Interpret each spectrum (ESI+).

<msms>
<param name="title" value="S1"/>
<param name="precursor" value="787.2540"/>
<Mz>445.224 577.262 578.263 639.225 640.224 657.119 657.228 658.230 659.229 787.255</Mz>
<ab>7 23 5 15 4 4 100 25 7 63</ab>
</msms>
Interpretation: Tentative composition C31H44N6O16P+. Eluted at 2.7 min.

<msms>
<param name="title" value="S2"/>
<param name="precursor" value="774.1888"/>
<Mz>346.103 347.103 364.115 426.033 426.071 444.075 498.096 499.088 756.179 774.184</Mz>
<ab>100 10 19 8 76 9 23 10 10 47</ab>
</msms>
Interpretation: Tentatively CC(OP(=O)(O)OCC(O)C(O)C(O)Cn1c2cc(=O)ccc-2cc2c(O)nc(O)nc21)C(=O)NC(CCC(=O)NC(CCC(=O)O)C(=O)O)C(=O)O (C29H36N5O18P, [M+H]+). Class: Carboxylic acids and derivatives. Eluted at 2.8 min.
Peaks:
  774.184 = C29H37N5O18P+ precursor
  756.179 = C29H35N5O17P+ loss of H2O
  426.071 = C16H17N3O9P+
  346.103 = C16H16N3O6+
Structure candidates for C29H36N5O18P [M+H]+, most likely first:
  CC(OP(=O)(O)OCC(O)C(O)C(O)Cn1c2cc(=O)ccc-2cc2c(O)nc(O)nc21)C(=O)NC(CCC(=O)NC(CCC(=O)O)C(=O)O)C(=O)O: 56%
  something else: 44%

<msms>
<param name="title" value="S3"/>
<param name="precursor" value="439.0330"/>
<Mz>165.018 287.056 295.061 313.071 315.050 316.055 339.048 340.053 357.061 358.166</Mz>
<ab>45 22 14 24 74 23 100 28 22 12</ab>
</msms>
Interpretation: Tentative composition C18H15O11S+. Eluted at 2.8 min.
Peaks:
  357.061 = C18H13O8+ loss of H2O3S
  315.050 = C16H11O7+ loss of C2H4O4S
  313.071 = C17H13O6+ loss of CH2O5S
  295.061 = C17H11O5+ loss of CH4O6S
  287.056 = C15H11O6+ loss of C3H4O5S
  165.018 = C8H5O4+

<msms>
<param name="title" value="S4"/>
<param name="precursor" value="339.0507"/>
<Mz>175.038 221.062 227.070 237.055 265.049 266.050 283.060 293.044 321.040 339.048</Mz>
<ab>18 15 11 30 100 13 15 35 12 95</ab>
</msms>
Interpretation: Tentative composition C18H11O7+. Eluted at 3.0 min.
Peaks:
  339.048 = C18H11O7+ precursor
  293.044 = C17H9O5+ loss of CH2O2
  283.060 = C16H11O5+ loss of C2O2
  265.049 = C16H9O4+ loss of C2H2O3
  237.055 = C15H9O3+ loss of C3H2O4
Structure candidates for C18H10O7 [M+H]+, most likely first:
  Versicolorin A, O=C1c2cc(O)cc(O)c2C(=O)c2c1cc1c(c2O)C2C=COC2O1: 15%
  something else: 85%

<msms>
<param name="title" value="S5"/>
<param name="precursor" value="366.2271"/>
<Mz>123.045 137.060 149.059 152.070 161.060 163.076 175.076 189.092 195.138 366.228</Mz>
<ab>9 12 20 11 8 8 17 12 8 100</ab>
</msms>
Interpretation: Ion formula C20H32NO5+; adduct and structure open. This scan alone may not settle the call. Eluted at 3.3 min.
Peaks:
  366.228 = C20H32NO5+ precursor
  195.138 = C12H19O2+ loss of C8H13NO3
  175.076 = C11H11O2+ loss of C9H21NO3
  163.076 = C10H11O2+
  161.060 = C10H9O2+
  152.070 = C8H10NO2+
  149.059 = C9H9O2+
  137.060 = C8H9O2+

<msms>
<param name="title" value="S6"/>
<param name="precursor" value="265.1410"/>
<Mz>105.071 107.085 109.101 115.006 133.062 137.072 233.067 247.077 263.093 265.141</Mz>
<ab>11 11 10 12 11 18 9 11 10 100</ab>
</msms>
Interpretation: Tentative composition C13H22NaO4+. This scan alone may not settle the call. Eluted at 3.3 min.

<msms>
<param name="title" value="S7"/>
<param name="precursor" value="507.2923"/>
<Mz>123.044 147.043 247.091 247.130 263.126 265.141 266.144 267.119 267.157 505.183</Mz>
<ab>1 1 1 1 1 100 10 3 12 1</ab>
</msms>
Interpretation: Tentative composition C26H44NaO8+. Eluted at 3.3 min.
Peaks:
  267.157 = C13H24NaO4+
  265.141 = C13H22NaO4+

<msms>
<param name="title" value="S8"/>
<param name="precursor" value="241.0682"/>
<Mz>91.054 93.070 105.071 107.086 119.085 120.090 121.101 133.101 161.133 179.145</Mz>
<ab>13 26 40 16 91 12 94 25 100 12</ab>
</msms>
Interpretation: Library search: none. No confident formula. Eluted at 3.4 min.

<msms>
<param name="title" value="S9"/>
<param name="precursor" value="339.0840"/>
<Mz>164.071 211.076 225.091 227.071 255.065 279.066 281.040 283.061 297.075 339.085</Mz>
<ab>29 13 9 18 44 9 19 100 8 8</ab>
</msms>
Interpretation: Ion C17H16NaO6+, likely [M+Na]+ of C17H16O6; structure open. This ion alone may not settle the call. Eluted at 3.6 min.
Peaks:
  339.085 = C17H16NaO6+ precursor
  297.075 = C17H13O5+ loss of H3NaO
  283.061 = C16H11O5+ loss of CH5NaO
  279.066 = C17H11O4+ loss of H5NaO2
  255.065 = C15H11O4+ loss of C2H5NaO2
  227.071 = C14H11O3+ loss of C3H5NaO3
  225.091 = C15H13O2+ loss of C2H3NaO4
  211.076 = C14H11O2+ loss of C3H5NaO4

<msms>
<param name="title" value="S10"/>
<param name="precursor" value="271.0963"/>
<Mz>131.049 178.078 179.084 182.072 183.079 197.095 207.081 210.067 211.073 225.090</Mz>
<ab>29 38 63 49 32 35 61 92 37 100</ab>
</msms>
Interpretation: Ion C16H15O4+, likely [M+H]+ of C16H14O4; structure open. Eluted at 3.6 min.
Peaks:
  225.090 = C15H13O2+ loss of CH2O2
  210.067 = C14H10O2+•
  207.081 = C15H11O+ loss of CH2O2 + H2O
  182.072 = C13H10O+•
  178.078 = C14H10+•
  131.049 = C9H7O+ loss of C7H8O3

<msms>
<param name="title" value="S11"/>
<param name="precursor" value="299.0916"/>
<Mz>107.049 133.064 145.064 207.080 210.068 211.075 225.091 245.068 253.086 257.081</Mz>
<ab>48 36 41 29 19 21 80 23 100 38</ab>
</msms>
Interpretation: Ion C17H15O5+, likely [M+H]+ of C17H14O5; structure open. Eluted at 3.6 min.
Peaks:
  257.081 = C15H13O4+ loss of C2H2O
  253.086 = C16H13O3+ loss of CH2O2
  225.091 = C15H13O2+ loss of C2H2O3
  211.075 = C14H11O2+ loss of C3H4O3
  210.068 = C14H10O2+•
  207.080 = C15H11O+ loss of C2H4O4
  145.064 = C10H9O+ loss of C7H6O4
  133.064 = C9H9O+ loss of C8H6O4
  107.049 = C7H7O+ loss of C10H8O4
Structure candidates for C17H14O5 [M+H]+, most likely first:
  Eutypoid D, O=C1OCC(Cc2ccc(O)cc2)=C1c1cc(O)cc(O)c1: 19%
  O=C1C=C(c2ccc(O)cc2O)C(Cc2ccc(O)cc2)O1: 8%
  O=C1OC(Cc2ccc(O)cc2)C(c2ccc(O)cc2)=C1O: 5%
  O=C1OCC(Cc2cc(O)cc(O)c2)=C1c1ccc(O)cc1: 5%
  Ornatipolide, O=C1Cc2ccc(cc2)Oc2cc(ccc2O)CCOC1=O: 4%
  something else: 59%

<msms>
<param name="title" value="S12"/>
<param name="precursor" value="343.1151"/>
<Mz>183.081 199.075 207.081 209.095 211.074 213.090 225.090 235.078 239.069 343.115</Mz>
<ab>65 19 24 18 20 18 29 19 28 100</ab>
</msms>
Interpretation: Tentative composition C17H20NaO6+. Eluted at 3.7 min.
Peaks:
  343.115 = C17H20NaO6+ precursor
  213.090 = C14H13O2+ loss of C3H7NaO4
  211.074 = C12H12NaO2+ loss of C5H8O4
  207.081 = C15H11O+ loss of C2H9NaO5
  199.075 = C13H11O2+ loss of C4H9NaO4
  183.081 = C13H11O+ loss of C4H9NaO5

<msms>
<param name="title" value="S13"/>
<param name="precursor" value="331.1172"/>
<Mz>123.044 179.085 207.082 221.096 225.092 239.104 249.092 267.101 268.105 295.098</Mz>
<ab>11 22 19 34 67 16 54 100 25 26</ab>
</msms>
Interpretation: Ion C18H19O6+, likely [M+H]+ of C18H18O6; structure open. Eluted at 3.8 min.

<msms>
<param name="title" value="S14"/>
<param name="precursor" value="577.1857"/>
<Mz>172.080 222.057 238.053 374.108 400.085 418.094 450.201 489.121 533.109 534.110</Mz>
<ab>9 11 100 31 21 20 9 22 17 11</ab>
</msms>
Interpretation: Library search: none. No confident formula. Precursor loses C8H13NO5 to 374.108. Eluted at 3.9 min.

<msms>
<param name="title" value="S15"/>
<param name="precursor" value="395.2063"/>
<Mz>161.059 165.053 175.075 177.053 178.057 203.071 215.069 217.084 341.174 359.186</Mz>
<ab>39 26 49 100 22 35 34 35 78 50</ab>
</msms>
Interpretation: Ion C21H31O7+, likely [M+H]+ of C21H30O7; structure open. Eluted at 4.2 min.

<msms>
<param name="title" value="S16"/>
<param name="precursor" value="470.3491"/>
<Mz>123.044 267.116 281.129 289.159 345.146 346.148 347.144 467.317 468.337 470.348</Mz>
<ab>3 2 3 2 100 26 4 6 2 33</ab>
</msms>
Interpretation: Tentative composition C26H48NO6+. This scan alone may not settle the call. Much of the strong signal is not assigned to this ion. Eluted at 4.3 min.

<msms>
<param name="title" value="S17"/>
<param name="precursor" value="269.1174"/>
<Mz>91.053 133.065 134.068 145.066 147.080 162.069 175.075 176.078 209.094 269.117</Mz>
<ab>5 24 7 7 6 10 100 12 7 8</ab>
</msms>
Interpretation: Ion formula C17H17O3+; adduct and structure open. This scan alone may not settle the call. Eluted at 4.3 min.
Peaks:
  269.117 = C17H17O3+ precursor
  175.075 = C11H11O2+ loss of C6H6O
  147.080 = C10H11O+ loss of C7H6O2
  133.065 = C9H9O+ loss of C8H8O2
Structure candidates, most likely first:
  Diphenolic acid, CC(CCC(=O)O)(c1ccc(O)cc1)c1ccc(O)cc1 as [M+H-H2O]+: 30%
  CC(=O)C(=Cc1ccc(O)cc1)Cc1ccc(O)cc1 as [M+H]+: 3%
  something else: 67%

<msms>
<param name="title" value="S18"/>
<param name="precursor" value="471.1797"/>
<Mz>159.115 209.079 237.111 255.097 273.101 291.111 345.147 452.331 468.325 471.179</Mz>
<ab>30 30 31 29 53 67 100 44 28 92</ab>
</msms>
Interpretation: Tentative composition C27H28NaO6+. This ion alone may not settle the call. Eluted at 4.4 min.

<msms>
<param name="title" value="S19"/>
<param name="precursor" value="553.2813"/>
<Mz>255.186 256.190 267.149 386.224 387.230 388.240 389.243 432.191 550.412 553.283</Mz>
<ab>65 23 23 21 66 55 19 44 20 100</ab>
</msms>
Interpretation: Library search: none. No confident formula. Eluted at 5.0 min.

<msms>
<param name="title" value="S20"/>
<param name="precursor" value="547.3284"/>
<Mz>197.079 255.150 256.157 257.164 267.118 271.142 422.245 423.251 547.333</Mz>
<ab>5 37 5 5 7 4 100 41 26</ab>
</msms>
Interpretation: Ion C32H43N4O4+, likely [M+H]+ of C32H42N4O4; structure open. Eluted at 5.1 min.
Peaks:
  547.333 = C32H43N4O4+ precursor
  422.245 = C25H32N3O3+ loss of C7H11NO
  257.164 = C16H21N2O+
  255.150 = C16H19N2O+

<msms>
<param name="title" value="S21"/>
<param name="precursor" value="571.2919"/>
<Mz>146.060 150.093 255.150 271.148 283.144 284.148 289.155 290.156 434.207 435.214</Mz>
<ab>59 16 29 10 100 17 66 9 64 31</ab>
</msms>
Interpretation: Tentative composition C33H39N4O5+. Eluted at 5.3 min.
Peaks:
  434.207 = C25H28N3O4+ loss of C8H11NO
  289.155 = C16H21N2O3+
  283.144 = C17H19N2O2+
  271.148 = C21H19+
  255.150 = C16H19N2O+
  146.060 = C9H8NO+

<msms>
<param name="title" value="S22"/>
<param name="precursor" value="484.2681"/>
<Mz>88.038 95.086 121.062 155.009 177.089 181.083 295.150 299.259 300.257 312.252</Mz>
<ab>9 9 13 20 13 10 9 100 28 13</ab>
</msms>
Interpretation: Tentative composition C21H43NO9P+. This scan alone may not settle the call. Eluted at 5.9 min.
Peaks:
  299.259 = C18H35O3+ loss of C3H8NO6P
  95.086 = C7H11+

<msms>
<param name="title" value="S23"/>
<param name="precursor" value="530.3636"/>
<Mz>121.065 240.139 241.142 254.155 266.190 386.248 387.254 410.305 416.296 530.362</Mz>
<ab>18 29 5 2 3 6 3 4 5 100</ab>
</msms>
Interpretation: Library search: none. No confident formula. Low-mass fragments fit 121.065 C8H9O+. Eluted at 6.0 min.

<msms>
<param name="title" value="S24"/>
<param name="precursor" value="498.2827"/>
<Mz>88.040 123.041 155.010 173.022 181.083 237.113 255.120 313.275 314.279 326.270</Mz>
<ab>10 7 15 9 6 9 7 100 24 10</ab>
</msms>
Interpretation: Ion formula C22H45NO9P+; adduct and structure open. This scan alone may not settle the call. Eluted at 6.3 min.
Peaks:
  326.270 = C19H36NO3+ loss of C3H9O6P
  313.275 = C19H37O3+ loss of C3H8NO6P
  237.113 = C13H17O4+
  155.010 = C3H8O5P+
  88.040 = C3H6NO2+

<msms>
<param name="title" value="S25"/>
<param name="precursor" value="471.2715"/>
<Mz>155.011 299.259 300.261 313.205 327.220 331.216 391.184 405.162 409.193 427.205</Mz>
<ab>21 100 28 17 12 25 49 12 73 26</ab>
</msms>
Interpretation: Tentative composition C21H44O9P+. This scan alone may not settle the call. Eluted at 6.3 min.

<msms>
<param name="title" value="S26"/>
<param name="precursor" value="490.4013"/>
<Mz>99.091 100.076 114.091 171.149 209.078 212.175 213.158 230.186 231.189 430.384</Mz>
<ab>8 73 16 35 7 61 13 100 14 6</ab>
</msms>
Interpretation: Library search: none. No confident formula. Low-mass fragments fit 171.149 C9H19N2O+, 100.076 C5H10NO+. Eluted at 6.4 min.

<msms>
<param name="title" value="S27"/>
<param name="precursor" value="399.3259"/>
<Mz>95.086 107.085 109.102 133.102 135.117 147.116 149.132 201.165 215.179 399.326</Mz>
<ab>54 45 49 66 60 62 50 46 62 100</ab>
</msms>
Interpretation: Ion C27H43O2+, likely [M+H-2H2O]+ of C27H46O4; structure open. Eluted at 6.8 min.
Peaks:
  399.326 = C27H43O2+ precursor
  215.179 = C16H23+ loss of C11H20O2
  201.165 = C15H21+ loss of C12H22O2
  149.132 = C11H17+
  147.116 = C11H15+
  135.117 = C10H15+
  133.102 = C10H13+
  109.102 = C8H13+
  107.085 = C8H11+
  95.086 = C7H11+
Structure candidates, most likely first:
  3beta,7beta-Dihydroxy-5beta-cholestan-26-oic acid, CC(CCCC(C)C1CCC2C3C(O)CC4CC(O)CCC4(C)C3CCC12C)C(=O)O as [M+H-2H2O]+: 21%
  3-hydroxy-5-cholestenoic acid, CC(CCCC(C)C1CCC2C3CC=C4CC(O)CCC4(C)C3CCC12C)C(=O)O as [M+H-H2O]+: 20%
  something else: 59%

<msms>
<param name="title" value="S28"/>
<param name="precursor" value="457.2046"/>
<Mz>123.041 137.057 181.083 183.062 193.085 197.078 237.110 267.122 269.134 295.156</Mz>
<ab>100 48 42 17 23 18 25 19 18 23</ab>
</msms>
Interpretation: Ion C20H34NaO10+, likely [M+Na]+ of C20H34O10; structure open. Eluted at 9.3 min.
Peaks:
  267.122 = C14H19O5+ loss of C6H15NaO5
  237.110 = C11H18NaO4+
  197.078 = C8H14NaO4+
  193.085 = C9H14NaO3+
  183.062 = C7H12NaO4+
  181.083 = C8H14NaO3+
  137.057 = C6H10NaO2+

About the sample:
Organism: Ceratotherium simum simum
Instrument: maXis
Study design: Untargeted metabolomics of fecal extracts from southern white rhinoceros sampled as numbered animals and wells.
Run details: method: C18 RP-UHPLC, positive mode, Bruker maXis Impact; extract: methanol; material: feces
Data set: SD Zoo - TheWilds - Maxis
